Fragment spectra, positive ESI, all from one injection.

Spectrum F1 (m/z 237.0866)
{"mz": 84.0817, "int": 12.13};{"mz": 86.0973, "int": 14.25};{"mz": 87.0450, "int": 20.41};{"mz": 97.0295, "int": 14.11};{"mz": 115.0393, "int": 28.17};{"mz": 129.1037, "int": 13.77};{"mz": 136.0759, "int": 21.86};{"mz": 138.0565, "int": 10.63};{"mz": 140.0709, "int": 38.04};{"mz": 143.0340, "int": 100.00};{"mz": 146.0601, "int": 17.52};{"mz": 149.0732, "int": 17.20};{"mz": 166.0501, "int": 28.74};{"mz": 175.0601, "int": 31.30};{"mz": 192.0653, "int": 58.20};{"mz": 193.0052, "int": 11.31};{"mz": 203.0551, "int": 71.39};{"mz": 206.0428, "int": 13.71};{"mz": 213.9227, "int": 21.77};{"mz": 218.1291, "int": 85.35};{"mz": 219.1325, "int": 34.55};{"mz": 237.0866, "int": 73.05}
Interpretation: Mass differences fit CH3NO to 192.0653. Composition C11H13N2O4+; not identified further. A better scan would help confirm this. Elutes at 0.5 min.

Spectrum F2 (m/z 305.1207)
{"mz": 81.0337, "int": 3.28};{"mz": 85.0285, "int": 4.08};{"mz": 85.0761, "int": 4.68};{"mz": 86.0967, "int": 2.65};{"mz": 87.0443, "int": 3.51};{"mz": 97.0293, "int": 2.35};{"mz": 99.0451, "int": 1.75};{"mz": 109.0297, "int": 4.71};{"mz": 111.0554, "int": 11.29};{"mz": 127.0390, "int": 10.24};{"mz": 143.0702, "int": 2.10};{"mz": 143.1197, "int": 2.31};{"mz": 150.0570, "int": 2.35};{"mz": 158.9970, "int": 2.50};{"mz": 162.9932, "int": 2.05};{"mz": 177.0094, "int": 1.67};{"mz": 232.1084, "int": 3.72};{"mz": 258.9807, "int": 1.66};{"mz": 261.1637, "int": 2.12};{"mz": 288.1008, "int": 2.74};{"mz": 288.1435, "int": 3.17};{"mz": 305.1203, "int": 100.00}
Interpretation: Fragments with one fitting formula: 127.0390 C6H7O3+, 111.0554 C5H7N2O+, 87.0443 C4H7O2+, 85.0761 C4H9N2+, 85.0285 C4H5O2+. Elutes at 0.5 min.

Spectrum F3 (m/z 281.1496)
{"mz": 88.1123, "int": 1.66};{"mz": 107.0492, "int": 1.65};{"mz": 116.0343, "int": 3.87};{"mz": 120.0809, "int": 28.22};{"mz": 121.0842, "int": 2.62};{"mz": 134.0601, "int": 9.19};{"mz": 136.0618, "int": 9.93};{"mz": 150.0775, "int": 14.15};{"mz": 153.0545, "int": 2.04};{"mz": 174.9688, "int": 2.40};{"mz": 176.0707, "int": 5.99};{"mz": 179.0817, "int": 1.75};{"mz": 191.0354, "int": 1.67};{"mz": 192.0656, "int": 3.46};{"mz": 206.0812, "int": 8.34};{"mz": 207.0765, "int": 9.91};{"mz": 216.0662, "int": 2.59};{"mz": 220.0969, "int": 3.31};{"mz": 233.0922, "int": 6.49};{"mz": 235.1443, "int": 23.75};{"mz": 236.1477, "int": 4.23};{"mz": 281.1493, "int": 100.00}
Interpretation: Mass differences fit CH2O2 to 235.1443. C14H21N2O4+; most likely C14H20N2O4 as [M+H]+. No structure assigned. A better scan would help confirm this. Elutes at 0.5 min.

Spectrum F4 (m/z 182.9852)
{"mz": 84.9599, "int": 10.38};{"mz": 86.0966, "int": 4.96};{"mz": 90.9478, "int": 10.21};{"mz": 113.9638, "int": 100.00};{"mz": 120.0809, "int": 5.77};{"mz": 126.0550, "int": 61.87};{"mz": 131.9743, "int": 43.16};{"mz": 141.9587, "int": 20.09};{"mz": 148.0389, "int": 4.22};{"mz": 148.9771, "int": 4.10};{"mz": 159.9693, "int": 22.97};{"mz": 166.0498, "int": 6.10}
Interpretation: Likely inorganic or metal-containing ion. Elutes at 0.6 min.

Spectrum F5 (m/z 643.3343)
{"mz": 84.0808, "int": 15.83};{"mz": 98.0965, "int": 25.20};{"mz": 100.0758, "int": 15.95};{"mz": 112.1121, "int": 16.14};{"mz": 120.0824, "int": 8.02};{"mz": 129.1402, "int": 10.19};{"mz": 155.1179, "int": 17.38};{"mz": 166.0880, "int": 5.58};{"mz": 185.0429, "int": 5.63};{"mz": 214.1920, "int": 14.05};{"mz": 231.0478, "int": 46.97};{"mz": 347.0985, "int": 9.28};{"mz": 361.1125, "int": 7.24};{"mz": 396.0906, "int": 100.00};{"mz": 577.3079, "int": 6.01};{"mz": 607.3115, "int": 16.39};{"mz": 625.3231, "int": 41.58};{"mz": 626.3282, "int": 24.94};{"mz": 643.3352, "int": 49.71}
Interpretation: Mass differences fit H2O to 625.3231, 2 H2O to 607.3115. Tentative composition C33H47N4O9+. Elutes at 0.6 min.

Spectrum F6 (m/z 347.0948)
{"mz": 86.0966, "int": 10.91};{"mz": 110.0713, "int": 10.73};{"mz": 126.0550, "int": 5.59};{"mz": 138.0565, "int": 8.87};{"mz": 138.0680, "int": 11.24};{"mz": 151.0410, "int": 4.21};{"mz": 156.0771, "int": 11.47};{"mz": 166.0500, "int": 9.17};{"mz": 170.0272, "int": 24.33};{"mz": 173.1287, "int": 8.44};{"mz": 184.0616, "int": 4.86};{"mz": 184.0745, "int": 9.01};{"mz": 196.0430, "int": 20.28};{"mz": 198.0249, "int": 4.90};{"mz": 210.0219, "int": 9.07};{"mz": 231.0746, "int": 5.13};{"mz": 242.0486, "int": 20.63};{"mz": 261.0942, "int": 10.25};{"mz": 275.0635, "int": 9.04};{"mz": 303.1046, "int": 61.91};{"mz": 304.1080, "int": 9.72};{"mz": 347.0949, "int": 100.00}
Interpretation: Mass differences fit CO2 to 303.1046, C3H2O3 to 261.0942. Fragments with one fitting formula: 126.0550 C6H8NO2+, 110.0713 C5H8N3+, 86.0966 C5H12N+. Elutes at 0.6 min.

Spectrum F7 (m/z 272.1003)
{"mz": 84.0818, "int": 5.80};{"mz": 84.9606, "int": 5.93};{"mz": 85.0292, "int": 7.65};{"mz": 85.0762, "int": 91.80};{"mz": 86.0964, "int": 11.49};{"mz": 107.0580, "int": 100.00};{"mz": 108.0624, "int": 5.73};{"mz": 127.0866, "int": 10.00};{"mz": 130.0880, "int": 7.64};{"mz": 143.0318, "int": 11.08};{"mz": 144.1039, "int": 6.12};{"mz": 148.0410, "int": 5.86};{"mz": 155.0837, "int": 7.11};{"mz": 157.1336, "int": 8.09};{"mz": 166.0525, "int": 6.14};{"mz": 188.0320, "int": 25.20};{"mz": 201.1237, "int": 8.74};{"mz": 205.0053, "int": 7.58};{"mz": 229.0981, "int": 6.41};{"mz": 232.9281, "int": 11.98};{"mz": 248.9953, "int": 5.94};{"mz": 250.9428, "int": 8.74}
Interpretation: Tentative composition C12H15N3NaO3+. Elutes at 0.6 min.

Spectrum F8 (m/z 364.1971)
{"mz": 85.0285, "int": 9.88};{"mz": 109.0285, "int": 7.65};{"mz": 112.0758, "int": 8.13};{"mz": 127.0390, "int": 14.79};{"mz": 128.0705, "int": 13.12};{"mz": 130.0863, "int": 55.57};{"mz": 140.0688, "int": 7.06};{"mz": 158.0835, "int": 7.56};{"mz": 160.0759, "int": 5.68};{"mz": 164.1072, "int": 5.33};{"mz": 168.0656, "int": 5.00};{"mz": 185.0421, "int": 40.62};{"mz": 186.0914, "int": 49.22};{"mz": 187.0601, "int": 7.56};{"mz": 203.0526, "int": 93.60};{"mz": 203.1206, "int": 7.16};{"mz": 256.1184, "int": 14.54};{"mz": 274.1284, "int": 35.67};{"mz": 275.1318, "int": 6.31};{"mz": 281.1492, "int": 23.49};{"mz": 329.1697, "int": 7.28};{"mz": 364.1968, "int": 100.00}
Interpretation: Fragments with one fitting formula: 130.0863 C6H12NO2+, 127.0390 C6H7O3+, 112.0758 C6H10NO+, 109.0285 C6H5O2+, 85.0285 C4H5O2+. Elutes at 0.6 min.

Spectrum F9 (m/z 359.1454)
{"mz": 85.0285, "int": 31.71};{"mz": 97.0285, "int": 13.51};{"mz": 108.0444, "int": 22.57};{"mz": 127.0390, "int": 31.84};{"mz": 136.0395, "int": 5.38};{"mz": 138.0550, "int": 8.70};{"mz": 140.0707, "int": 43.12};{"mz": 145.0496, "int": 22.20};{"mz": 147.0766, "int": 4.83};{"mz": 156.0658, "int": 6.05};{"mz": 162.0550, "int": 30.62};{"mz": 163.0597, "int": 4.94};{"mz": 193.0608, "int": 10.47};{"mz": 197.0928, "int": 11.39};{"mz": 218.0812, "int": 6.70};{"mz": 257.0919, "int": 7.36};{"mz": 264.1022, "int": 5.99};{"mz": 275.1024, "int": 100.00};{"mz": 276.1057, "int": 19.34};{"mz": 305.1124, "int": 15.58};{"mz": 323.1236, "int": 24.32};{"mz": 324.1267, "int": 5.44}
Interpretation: Mass differences fit 2 H2O to 323.1236, C6H10O5 to 197.0928. Fragments with one fitting formula: 140.0707 C7H10NO2+, 127.0390 C6H7O3+, 108.0444 C6H6NO+, 97.0285 C5H5O2+, 85.0285 C4H5O2+. Ranked ion formulas (unconfirmed): C15H23N2O8+, score 0.52. Elutes at 0.6 min.

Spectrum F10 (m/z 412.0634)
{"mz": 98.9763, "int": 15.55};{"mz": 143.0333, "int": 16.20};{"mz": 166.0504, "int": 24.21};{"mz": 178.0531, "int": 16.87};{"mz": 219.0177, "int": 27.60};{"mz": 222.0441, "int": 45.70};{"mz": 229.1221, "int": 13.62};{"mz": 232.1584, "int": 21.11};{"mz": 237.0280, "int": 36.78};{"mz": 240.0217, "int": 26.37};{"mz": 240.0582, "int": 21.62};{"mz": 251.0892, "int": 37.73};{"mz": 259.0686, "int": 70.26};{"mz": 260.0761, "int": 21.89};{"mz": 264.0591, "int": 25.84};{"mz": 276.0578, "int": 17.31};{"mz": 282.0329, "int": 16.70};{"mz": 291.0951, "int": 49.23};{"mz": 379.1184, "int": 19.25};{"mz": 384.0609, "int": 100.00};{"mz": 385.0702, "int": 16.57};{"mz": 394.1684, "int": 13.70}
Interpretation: Unassigned. Elutes at 0.6 min.

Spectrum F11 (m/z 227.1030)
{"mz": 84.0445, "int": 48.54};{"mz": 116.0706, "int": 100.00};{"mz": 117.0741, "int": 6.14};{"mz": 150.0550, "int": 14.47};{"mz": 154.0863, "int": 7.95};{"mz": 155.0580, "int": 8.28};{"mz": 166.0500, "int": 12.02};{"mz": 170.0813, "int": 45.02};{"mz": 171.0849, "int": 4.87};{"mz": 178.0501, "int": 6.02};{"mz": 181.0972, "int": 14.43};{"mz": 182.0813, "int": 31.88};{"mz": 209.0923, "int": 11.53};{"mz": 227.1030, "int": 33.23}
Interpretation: Mass differences fit H2O to 209.0923, CH3NO to 182.0813, CH2O2 to 181.0972. C10H15N2O4+; most likely C10H14N2O4 as [M+H]+. No structure assigned. A better scan would help confirm this. Elutes at 0.6 min.

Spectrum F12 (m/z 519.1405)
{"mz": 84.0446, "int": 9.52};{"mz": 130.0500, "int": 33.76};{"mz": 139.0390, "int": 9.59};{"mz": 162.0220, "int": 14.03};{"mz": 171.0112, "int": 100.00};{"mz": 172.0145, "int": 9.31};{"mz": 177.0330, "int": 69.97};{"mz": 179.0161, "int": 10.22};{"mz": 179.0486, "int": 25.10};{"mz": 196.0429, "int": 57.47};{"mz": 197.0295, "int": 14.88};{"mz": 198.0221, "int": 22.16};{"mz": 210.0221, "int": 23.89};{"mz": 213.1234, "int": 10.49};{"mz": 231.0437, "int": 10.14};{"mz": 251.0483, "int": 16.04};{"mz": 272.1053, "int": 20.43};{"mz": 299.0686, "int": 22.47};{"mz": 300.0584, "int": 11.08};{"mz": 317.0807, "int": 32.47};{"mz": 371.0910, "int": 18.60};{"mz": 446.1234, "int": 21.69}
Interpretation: C19H27N4O11S+; most likely C19H26N4O11S as [M+H]+. No structure assigned. Elutes at 0.6 min.

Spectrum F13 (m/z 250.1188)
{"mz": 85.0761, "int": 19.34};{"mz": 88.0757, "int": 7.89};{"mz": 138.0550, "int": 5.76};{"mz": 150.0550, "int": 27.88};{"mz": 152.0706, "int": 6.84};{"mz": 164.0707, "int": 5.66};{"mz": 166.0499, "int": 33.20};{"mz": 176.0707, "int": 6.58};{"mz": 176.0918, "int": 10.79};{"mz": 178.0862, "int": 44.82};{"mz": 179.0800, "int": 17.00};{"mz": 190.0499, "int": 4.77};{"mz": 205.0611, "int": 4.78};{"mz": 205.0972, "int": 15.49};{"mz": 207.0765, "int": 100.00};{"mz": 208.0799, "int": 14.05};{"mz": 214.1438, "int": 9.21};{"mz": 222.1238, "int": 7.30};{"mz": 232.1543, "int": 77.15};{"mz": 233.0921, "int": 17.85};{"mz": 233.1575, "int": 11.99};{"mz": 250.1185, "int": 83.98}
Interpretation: Mass differences fit NH3 to 233.0921, CH3NO to 205.0972. Tentative composition C12H16N3O3+. Elutes at 0.6 min.

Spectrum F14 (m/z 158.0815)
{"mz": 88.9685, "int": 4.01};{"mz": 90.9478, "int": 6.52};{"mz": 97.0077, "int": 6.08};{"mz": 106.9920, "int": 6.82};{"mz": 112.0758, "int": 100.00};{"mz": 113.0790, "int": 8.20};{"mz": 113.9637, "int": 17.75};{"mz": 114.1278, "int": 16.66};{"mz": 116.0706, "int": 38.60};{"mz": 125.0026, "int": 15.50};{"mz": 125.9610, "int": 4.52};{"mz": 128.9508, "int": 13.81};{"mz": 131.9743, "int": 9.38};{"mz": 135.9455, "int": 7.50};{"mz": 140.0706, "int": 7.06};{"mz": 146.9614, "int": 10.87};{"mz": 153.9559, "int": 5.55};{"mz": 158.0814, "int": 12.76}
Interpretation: Mass differences fit C2H2O to 116.0706, CH2O2 to 112.0758. Tentatively N-acetylproline, CC(=O)N1CCCC1C(=O)O or a related isomer (C7H11NO3, [M+H]+). Elutes at 0.6 min.
Possible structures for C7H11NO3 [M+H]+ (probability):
  N-acetylproline, CC(=O)N1CCCC1C(=O)O: 49%
  something else: 51%

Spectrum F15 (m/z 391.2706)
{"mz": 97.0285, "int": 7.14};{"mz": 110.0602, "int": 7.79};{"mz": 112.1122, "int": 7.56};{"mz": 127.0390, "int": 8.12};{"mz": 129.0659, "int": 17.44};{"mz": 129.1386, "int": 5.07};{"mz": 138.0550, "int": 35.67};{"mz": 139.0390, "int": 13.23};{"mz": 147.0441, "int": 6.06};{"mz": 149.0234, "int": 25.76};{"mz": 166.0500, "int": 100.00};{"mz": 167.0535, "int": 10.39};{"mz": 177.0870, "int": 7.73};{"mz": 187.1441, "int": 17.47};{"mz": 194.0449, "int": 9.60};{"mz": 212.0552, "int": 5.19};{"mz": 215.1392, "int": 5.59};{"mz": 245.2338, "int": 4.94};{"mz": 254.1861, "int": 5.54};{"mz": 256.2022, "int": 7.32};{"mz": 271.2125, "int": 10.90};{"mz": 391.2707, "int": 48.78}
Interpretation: Tentative composition C21H35N4O3+. Elutes at 0.6 min.

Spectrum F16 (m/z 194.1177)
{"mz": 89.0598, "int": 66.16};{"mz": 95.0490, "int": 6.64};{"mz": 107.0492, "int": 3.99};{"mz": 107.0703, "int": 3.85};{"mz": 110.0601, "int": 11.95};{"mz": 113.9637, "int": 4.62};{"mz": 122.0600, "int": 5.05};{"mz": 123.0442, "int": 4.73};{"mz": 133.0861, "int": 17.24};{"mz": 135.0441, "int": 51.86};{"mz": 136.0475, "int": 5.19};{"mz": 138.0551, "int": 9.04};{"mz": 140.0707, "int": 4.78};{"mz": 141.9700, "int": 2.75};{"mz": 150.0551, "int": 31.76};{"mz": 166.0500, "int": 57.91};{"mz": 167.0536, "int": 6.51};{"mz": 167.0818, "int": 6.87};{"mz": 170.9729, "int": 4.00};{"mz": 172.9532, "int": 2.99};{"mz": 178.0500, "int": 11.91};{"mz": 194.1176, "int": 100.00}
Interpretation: Mass differences fit C4H8 to 138.0551, C3H9N to 135.0441. C11H16NO2+; most likely C11H15NO2 as [M+H]+. No structure assigned. A better scan would help confirm this. Elutes at 0.6 min.

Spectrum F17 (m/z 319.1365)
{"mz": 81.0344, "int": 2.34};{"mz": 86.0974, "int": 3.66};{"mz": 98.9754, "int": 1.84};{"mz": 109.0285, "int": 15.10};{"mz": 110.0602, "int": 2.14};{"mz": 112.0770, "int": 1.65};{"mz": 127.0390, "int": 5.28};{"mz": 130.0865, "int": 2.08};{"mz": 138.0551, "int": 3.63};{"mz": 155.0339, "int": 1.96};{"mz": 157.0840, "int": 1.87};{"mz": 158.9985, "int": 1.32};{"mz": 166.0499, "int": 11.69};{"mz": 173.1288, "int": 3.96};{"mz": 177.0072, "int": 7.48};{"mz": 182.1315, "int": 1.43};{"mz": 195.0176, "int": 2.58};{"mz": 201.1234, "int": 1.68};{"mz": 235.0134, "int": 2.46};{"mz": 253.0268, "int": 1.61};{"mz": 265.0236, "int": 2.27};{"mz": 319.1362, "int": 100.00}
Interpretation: Mass differences fit C6H10O5 to 157.0840. Fragments with one fitting formula: 138.0551 C7H8NO2+, 130.0865 C6H12NO2+, 127.0390 C6H7O3+, 110.0602 C6H8NO+, 109.0285 C6H5O2+. Elutes at 0.6 min.

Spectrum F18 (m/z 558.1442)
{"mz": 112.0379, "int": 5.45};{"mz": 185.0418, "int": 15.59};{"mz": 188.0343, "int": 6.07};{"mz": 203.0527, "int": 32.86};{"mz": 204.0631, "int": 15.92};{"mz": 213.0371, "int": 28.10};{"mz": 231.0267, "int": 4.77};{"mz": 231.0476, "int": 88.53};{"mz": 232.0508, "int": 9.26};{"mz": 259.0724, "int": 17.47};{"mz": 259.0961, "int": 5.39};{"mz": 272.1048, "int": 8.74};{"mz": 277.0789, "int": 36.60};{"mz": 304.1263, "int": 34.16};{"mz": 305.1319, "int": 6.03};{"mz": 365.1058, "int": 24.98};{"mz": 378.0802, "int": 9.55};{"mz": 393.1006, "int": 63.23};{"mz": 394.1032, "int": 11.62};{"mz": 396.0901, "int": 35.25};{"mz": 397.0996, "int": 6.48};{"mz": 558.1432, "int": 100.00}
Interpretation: Mass differences fit C6H10O5 to 396.0901, C6H12O6 to 378.0802. C21H29NNaO15+; most likely C21H29NO15 as [M+Na]+. No structure assigned. Elutes at 0.6 min.

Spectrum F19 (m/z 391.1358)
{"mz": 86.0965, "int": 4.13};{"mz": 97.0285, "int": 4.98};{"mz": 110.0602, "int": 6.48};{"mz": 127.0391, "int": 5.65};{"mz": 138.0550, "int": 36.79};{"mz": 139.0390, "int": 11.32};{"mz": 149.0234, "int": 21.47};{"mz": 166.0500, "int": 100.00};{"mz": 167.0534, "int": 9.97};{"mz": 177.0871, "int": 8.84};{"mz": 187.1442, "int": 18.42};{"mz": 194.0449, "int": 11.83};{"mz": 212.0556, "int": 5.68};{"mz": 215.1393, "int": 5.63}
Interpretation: Tentatively DIMBOA + O-Hex, COc1ccc2c(c1)OC(OC1OC(CO)C(O)C(O)C1O)C(=O)N2O or a related isomer (C15H19NO10, [M+NH4]+). Elutes at 0.6 min.
Possible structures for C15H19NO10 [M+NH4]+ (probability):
  DIMBOA + O-Hex, COc1ccc2c(c1)OC(OC1OC(CO)C(O)C(O)C1O)C(=O)N2O: 69%
  COc1ccc2c(c1)OC(O)C(=O)N2OC1OC(CO)C(O)C(O)C1O: 4%
  something else: 27%

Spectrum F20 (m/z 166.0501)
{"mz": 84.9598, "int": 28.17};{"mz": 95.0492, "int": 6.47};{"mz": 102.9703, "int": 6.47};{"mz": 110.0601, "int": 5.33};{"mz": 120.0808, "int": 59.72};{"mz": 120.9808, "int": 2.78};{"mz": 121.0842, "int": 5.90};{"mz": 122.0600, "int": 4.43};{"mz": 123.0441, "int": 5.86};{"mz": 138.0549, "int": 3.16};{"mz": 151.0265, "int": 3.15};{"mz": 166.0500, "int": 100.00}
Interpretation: Tentative composition C8H8NO3+. A better scan would help confirm this. Elutes at 0.6 min.

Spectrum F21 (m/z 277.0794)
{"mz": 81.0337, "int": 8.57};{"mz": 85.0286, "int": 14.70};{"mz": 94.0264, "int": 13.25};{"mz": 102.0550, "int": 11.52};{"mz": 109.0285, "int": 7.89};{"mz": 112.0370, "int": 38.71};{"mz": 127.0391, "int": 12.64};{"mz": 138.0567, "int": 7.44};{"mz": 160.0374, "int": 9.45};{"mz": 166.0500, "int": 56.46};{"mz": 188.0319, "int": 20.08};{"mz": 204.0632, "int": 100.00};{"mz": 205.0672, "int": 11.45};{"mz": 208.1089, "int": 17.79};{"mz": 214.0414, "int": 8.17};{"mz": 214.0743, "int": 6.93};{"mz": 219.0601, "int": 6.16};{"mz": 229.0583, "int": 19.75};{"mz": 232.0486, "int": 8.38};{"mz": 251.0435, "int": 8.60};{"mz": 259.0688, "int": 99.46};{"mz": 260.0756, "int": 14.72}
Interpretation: Mass differences fit H2O to 259.0688. Fragments with one fitting formula: 127.0391 C6H7O3+, 109.0285 C6H5O2+, 102.0550 C4H8NO2+, 85.0286 C4H5O2+, 81.0337 C5H5O+. Ranked ion formulas (unconfirmed): C11H12F3N2O3+, score 0.40; C6H18N2O8P+, score 0.37; C11H14N2NaO5+, score 0.14. Elutes at 0.6 min.

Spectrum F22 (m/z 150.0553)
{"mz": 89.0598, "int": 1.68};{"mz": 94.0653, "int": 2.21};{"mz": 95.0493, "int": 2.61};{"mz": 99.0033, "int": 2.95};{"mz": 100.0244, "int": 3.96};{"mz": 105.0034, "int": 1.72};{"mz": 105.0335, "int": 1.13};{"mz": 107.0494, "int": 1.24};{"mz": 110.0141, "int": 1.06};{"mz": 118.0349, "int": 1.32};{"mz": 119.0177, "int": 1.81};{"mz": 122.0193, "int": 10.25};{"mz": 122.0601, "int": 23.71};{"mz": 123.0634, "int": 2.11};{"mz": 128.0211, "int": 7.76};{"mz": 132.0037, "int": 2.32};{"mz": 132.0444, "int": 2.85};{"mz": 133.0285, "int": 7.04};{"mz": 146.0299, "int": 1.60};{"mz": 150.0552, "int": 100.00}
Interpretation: Mass differences fit NH3 to 133.0285, H2O to 132.0444, CO to 122.0601. C8H8NO2+; most likely C8H7NO2 as [M+H]+. No structure assigned. Elutes at 0.7 min.

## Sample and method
Organism: Zea mays
Acquired on: Q-Exactive
Preparation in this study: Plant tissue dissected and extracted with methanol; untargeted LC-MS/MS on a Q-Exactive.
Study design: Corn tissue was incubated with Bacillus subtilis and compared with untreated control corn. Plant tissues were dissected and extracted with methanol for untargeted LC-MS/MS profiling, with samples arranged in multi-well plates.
Treatment: untreated control
Extract: methanol
Material: corn plant tissue
Dataset: Corn-Bacillus Interaction V
Accession: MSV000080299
